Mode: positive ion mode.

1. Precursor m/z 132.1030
86.096 100 C5H12N+ (loss of CH2O2)
132.102 99 C6H14NO2+ (precursor)
Call: [M+H]+ of C6H13NO2; a weak lead is Leucine, CC(C)CC(N)C(=O)O or something close to it. Class: Carboxylic acids and derivatives. Estimated probability 0.64. Retention time: 671 s.
Possible structures for C6H13NO2 [M+H]+ (probability): Leucine, CC(C)CC(N)C(=O)O, p=0.64; Isoleucine, CCC(C)C(N)C(=O)O, p=0.06; other, p=0.30

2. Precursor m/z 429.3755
83.085 3
85.026 4
97.101 8 C7H13+
99.123 4
119.083 4
120.084 6
125.135 3
137.094 8
143.123 4
156.150 4
161.139 3
163.079 5
165.092 100 C10H13O2+
166.062 3
166.092 24
190.095 3
205.125 10 C13H17O2+
427.252 5
427.312 4
429.378 11 C29H49O2+ (precursor)
Call: Composition C29H49O2+; not identified further. A better scan would help confirm this. Estimated probability 0.96. Retention time: 669 s.

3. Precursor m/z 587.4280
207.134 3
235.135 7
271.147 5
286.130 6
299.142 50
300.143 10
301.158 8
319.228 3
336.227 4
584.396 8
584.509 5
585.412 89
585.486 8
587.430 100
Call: Ion formula probably C36H59O6+. A better scan would help confirm this. Retention time: 672 s.

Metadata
Organism or sample type: Mus musculus
Mass spectrometer: maXis
Study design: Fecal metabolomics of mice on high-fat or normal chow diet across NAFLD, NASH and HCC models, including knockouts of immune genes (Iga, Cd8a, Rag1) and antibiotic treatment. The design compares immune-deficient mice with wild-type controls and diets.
Sample metadata: genotype: Cd8a knockout; time: 11 months; extract: ethanol-water (9:1); method: reverse phase C18, ESI positive, maXis Impact HD; treatment: high-fat diet; antibiotics: none; material: feces; health: obese, CD8KO; strain: C57Bl/6
Study: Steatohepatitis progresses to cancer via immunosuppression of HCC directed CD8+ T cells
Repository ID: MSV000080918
